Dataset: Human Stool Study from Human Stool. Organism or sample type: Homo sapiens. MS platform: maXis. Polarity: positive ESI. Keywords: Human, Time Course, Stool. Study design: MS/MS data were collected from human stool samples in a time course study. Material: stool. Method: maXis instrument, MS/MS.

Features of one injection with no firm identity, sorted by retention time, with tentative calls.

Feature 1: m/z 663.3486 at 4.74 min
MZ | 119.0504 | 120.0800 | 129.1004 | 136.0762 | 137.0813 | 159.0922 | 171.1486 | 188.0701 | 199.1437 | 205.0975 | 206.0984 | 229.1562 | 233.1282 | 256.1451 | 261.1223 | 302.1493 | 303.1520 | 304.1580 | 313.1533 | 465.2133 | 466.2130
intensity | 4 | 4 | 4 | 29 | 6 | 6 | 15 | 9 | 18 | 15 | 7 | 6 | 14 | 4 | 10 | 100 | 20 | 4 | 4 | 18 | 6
label | C8H7O+ | C8H10N+ | - | C8H10NO+ | - | C10H11N2+ | C9H19N2O+ | C11H10NO2+ | C10H19N2O2+ | C11H13N2O2+ | - | C11H21N2O3+ | C13H17N2O2+ | C15H18N3O+ | - | - | - | - | - | - | -
-> [M+H]+ of C35H46N6O7; probably Tynorphin, CC(C)C(N)C(=O)NC(C(=O)NC(Cc1ccc(O)cc1)C(=O)N1CCCC1C(=O)NC(Cc1c[nH]c2ccccc12)C(=O)O)C(C)C or a near isomer. Class: Polypeptides. Estimated probability 0.73.
Ranked candidates for C35H46N6O7 [M+H]+: Tynorphin, CC(C)C(N)C(=O)NC(C(=O)NC(Cc1ccc(O)cc1)C(=O)N1CCCC1C(=O)NC(Cc1c[nH]c2ccccc12)C(=O)O)C(C)C, p=0.73; none of these, p=0.27

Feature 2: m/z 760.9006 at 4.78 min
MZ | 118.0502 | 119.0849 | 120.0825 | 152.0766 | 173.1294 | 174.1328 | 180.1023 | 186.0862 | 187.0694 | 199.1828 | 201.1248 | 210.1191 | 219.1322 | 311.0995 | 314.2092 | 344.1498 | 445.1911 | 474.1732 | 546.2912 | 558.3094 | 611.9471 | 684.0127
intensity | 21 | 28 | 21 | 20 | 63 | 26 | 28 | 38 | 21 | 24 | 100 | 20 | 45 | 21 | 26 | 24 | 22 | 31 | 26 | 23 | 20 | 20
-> By mass alone: 118.0502 C4H8NO3+. No confident formula. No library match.

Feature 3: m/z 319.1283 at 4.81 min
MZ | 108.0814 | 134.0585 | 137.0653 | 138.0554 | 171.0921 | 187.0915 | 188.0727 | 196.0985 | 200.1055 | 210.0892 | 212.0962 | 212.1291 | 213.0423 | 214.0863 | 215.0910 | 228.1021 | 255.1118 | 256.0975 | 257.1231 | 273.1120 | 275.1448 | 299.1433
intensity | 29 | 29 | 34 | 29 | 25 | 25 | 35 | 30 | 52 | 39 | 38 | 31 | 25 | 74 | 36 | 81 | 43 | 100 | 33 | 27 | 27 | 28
label | C7H10N+ | - | - | C7H8NO2+ | C11H11N2+ | - | - | C10H14NO3+ | - | C11H14O4+• | C13H12N2O+• | - | C12H7NO3+• | C13H12NO2+ | - | C14H14NO2+ | C15H15N2O2+ | C15H14NO3+ | - | - | - | -
-> Ion formula probably C16H19N2O5+. This scan alone may not settle the call. Estimated probability 0.77.

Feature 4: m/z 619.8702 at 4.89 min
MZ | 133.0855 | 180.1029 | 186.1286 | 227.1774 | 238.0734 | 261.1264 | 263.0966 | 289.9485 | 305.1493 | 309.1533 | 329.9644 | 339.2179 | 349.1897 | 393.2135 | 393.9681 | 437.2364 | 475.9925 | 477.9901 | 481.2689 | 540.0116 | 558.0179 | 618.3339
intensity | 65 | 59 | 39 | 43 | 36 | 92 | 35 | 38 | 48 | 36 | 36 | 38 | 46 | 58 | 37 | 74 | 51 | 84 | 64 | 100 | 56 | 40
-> Reads as inorganic or metal-containing ion. This scan alone may not settle the call. Estimated probability 0.78.

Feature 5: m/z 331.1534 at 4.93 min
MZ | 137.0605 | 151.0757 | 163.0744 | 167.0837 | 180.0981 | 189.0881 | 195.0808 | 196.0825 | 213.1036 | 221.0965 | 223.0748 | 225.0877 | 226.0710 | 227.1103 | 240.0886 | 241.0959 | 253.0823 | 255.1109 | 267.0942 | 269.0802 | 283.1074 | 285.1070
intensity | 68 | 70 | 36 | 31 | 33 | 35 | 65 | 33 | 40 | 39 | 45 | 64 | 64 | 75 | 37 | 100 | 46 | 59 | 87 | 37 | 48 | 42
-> Ion C19H23O5+, likely [M+H]+ of C19H22O5; structure open. Much of the strong signal is not assigned to this ion.

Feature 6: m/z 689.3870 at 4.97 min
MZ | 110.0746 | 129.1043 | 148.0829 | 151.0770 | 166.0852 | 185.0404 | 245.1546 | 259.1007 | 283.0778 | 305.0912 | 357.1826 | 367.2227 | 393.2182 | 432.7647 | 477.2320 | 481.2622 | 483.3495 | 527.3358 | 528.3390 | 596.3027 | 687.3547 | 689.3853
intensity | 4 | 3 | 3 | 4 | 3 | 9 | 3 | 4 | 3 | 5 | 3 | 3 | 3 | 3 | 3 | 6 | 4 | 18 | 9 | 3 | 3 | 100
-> Mass differences fit C6H10O5 to 527.3358. No confident formula. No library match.

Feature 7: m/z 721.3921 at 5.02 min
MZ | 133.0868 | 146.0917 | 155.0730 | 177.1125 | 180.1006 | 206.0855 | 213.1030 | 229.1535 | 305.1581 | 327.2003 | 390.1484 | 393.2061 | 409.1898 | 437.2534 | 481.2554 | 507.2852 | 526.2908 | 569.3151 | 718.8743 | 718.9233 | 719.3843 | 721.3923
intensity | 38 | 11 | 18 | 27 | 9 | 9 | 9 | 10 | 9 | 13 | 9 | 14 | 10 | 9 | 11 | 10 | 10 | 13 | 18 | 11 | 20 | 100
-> By mass alone: 146.0917 C5H12N3O2+, 133.0868 C6H13O3+. No confident formula. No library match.

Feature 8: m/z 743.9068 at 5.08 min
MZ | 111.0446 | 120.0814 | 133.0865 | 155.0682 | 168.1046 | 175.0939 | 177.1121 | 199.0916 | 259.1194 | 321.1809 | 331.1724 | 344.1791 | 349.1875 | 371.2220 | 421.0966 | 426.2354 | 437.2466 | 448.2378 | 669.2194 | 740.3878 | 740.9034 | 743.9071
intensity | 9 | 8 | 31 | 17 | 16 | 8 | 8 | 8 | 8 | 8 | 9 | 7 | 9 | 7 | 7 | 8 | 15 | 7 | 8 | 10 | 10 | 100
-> By mass alone: 120.0814 C8H10N+. No confident formula. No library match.
